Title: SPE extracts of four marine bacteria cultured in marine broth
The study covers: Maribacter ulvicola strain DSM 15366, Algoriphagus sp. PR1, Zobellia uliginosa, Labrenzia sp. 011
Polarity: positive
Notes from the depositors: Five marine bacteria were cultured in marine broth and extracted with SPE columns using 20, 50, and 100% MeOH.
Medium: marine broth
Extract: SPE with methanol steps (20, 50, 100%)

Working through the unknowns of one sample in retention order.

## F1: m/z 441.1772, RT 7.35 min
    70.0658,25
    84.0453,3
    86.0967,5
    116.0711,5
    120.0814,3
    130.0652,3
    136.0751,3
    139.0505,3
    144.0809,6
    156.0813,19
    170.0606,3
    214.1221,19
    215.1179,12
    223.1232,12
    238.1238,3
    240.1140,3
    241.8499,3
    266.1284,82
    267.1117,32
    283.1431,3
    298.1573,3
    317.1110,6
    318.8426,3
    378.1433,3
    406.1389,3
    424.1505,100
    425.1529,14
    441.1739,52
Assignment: Best ion formula, uncertain: C22H25N4O6+. (p = 0.63).
Peak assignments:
- 441.1739 C22H25N4O6+ precursor
- 424.1505 C22H22N3O6+ (loss of NH3)
- 267.1117 C16H15N2O2+
- 266.1284 C16H16N3O+
- 223.1232 C15H15N2+
- 215.1179 C13H15N2O+
- 214.1221 C14H16NO+
- 156.0813 C11H10N+
- 144.0809 C10H10N+
- 116.0711 C5H10NO2+
- 86.0967 C5H12N+
- 70.0658 C4H8N+

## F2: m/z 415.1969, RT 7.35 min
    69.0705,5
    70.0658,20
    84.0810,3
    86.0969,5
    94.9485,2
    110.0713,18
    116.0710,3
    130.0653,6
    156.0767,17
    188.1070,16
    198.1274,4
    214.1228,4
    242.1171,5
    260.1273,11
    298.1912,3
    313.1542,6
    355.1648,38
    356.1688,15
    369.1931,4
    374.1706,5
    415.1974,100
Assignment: Best ion formula, uncertain: C21H27N4O5+. (p = 0.67).
Peak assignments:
- 415.1974 C21H27N4O5+ precursor
- 374.1706 C19H24N3O5+ (loss of C2H3N)
- 369.1931 C20H25N4O3+ (loss of CH2O2)
- 355.1648 C20H23N2O4+ (loss of CH4N2O)
- 313.1542 C18H21N2O3+
- 298.1912 C18H24N3O+
- 260.1273 C15H18NO3+
- 242.1171 C15H16NO2+
- 214.1228 C14H16NO+
- 198.1274 C14H16N+
- 188.1070 C12H14NO+
- 156.0767 C6H10N3O2+
- 130.0653 C9H8N+
- 116.0710 C5H10NO2+
- 110.0713 C5H8N3+
- 86.0969 C5H12N+
- 84.0810 C5H10N+
- 70.0658 C4H8N+
- 69.0705 C5H9+

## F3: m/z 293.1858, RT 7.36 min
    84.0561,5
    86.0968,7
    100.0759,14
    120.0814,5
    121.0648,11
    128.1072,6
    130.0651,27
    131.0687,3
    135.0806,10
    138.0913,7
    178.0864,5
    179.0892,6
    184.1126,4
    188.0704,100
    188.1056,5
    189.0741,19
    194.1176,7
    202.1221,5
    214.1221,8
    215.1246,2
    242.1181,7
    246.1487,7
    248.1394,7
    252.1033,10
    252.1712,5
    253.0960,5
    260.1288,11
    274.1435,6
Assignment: Best ion formula, uncertain: C16H25N2O3+.

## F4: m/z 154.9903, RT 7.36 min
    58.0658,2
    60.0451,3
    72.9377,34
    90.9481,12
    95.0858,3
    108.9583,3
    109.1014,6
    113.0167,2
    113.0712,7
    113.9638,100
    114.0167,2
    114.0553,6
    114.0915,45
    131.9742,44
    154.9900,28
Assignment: Likely iron adduct ion: FeC4H7N2O+. (p = 0.96)

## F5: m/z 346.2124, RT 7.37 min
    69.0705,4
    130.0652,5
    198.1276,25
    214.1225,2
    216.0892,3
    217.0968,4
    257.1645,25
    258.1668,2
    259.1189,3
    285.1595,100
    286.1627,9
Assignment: Best ion formula, uncertain: C19H28N3O3+. This ion alone may not settle the call. (p = 0.71).
Peak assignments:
- 285.1595 C17H21N2O2+ (loss of C2H7NO)
- 257.1645 C16H21N2O+ (loss of C3H7NO2)
- 198.1276 C14H16N+
- 130.0652 C9H8N+

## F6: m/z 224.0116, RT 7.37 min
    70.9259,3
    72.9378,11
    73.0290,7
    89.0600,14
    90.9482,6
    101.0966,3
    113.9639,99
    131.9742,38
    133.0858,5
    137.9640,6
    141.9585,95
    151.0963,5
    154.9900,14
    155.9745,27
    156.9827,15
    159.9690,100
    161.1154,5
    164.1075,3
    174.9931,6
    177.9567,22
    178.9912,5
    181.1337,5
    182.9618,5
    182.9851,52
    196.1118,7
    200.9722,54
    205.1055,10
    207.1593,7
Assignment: Likely inorganic or metal-containing ion. (p = 0.80)

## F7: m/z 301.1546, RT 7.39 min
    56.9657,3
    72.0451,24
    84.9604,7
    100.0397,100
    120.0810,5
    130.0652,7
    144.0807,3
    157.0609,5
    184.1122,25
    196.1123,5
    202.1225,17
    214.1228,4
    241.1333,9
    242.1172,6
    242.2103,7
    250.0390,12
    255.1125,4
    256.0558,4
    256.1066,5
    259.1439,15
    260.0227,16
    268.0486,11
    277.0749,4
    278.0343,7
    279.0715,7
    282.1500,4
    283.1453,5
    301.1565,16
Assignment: Ion C17H21N2O3+, likely [M+H]+ of C17H20N2O3; structure open. (p = 0.87).
Peak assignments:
- 301.1565 C17H21N2O3+ precursor
- 283.1453 C17H19N2O2+ (loss of H2O)
- 259.1439 C15H19N2O2+ (loss of C2H2O)
- 242.1172 C15H16NO2+ (loss of C2H5NO)
- 241.1333 C15H17N2O+ (loss of C2H4O2)
- 214.1228 C14H16NO+ (loss of C3H5NO2)
- 202.1225 C13H16NO+ (loss of C4H5NO2)
- 196.1123 C14H14N+
- 184.1122 C13H14N+
- 157.0609 C6H9N2O3+
- 130.0652 C9H8N+
- 120.0810 C8H10N+
- 100.0397 C4H6NO2+
- 72.0451 C3H6NO+

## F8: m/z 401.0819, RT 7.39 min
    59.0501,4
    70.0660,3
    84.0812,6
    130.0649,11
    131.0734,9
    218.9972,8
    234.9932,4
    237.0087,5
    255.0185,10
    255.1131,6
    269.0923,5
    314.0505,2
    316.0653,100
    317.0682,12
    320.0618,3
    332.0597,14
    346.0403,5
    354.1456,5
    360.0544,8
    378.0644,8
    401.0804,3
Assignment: Low-mass fragments fit 130.0649 C9H8N+, 84.0812 C5H10N+. No confident formula. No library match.

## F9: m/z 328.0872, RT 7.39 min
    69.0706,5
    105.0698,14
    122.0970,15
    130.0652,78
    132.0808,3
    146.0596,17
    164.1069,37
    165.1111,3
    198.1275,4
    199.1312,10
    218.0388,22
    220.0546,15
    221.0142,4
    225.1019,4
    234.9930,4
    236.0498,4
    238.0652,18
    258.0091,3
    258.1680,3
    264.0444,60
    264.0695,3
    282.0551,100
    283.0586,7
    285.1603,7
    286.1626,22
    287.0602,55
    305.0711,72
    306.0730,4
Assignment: Low-mass fragments fit 122.0970 C8H12N+, 105.0698 C8H9+. No confident formula. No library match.

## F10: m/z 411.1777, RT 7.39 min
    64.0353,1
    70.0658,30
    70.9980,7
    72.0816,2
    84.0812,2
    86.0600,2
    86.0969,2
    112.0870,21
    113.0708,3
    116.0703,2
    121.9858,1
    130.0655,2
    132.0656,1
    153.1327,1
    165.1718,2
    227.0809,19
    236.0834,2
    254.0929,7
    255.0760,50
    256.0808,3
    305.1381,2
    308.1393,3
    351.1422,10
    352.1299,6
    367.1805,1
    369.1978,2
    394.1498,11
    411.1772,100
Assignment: Best ion formula, uncertain: C20H23N6O4+. (p = 0.70).
Candidates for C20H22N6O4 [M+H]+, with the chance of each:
- NC(=O)C(CCCN=C(N)N)n1c(-c2ccc(O)cc2)nc2cc(C(=O)O)ccc21, p=0.15
- NC(=O)C(CCCN=C(N)N)n1c(-c2ccc(O)cc2)nc2ccc(C(=O)O)cc21, p=0.15
- not listed, p=0.70
Peak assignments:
- 411.1772 C20H23N6O4+ precursor
- 394.1498 C20H20N5O4+ (loss of NH3)
- 352.1299 C19H18N3O4+ (loss of CH5N3)
- 308.1393 C18H18N3O2+
- 255.0760 C14H11N2O3+
- 254.0929 C14H12N3O2+
- 227.0809 C13H11N2O2+
- 113.0708 C5H9N2O+
- 112.0870 C5H10N3+
- 86.0600 C4H8NO+
- 84.0812 C5H10N+
- 70.0658 C4H8N+

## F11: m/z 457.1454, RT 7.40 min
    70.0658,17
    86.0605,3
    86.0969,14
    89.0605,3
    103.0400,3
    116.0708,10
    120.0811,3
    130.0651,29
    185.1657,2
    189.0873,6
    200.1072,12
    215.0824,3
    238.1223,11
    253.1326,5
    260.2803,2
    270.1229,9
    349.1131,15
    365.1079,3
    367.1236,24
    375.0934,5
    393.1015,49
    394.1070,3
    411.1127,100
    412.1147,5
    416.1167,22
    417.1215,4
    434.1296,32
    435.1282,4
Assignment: Low-mass fragments fit 130.0651 C9H8N+, 116.0708 C5H10NO2+, 86.0969 C5H12N+, 70.0658 C4H8N+. Possible markers: 130.0651 (indole methylene), 70.0658 (proline immonium). No confident formula. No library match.

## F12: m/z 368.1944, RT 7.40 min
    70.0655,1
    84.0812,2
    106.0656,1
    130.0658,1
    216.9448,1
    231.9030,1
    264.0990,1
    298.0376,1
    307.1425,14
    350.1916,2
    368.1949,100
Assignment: Best ion formula, uncertain: C19H27N3NaO3+. (p = 0.73).
Peak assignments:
- 368.1949 C19H27N3NaO3+ precursor
- 307.1425 C17H20N2NaO2+ (loss of C2H7NO)
- 264.0990 C15H15NNaO2+
- 130.0658 C9H8N+
- 106.0656 C7H8N+
- 84.0812 C5H10N+
- 70.0655 C4H8N+

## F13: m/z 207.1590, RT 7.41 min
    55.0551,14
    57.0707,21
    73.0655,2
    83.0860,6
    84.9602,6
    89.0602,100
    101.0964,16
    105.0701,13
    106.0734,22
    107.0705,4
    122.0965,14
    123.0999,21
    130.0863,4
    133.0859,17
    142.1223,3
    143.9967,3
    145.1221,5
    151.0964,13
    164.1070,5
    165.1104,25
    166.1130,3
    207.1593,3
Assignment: [M+H]+ of C10H22O4, probably Triethylene glycol monobutyl ether, CCCCOCCOCCOCCO. Likely class: Organooxygen compounds. (p = 0.83).
Candidates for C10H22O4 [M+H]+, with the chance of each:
- Triethylene glycol monobutyl ether, CCCCOCCOCCOCCO, p=0.83
- not listed, p=0.17
Peak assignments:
- 207.1593 C10H23O4+ precursor
- 151.0964 C6H15O4+ (piece *OCCOCCOCCO)
- 145.1221 C8H17O2+ (piece *CCOCCOCCCC)
- 133.0859 C6H13O3+ (piece *CCOCCOCCO)
- 105.0701 C8H9+
- 101.0964 C6H13O+ (piece *CCOCCCC)
- 89.0602 C4H9O2+ (piece *CCOCCO)
- 83.0860 C6H11+
- 57.0707 C4H9+ (piece *CCCC)
- 55.0551 C4H7+

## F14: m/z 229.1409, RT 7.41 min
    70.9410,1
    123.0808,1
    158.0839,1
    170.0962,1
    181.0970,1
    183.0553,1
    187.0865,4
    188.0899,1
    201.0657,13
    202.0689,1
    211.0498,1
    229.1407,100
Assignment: Composition C10H22NaO4+; not identified further. This ion alone may not settle the call.

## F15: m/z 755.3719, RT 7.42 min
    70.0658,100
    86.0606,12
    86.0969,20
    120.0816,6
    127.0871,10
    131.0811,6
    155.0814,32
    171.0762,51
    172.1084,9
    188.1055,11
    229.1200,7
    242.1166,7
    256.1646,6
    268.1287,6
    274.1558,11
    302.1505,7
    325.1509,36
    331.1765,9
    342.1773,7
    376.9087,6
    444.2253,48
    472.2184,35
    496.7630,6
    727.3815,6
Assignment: Low-mass fragments fit 171.0762 C7H11N2O3+, 131.0811 C5H11N2O2+, 127.0871 C6H11N2O+, 120.0816 C8H10N+, 86.0969 C5H12N+, 86.0606 C4H8NO+, 70.0658 C4H8N+. Possible markers: 86.0969 (leucine or isoleucine immonium), 70.0658 (proline immonium). No confident formula. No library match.
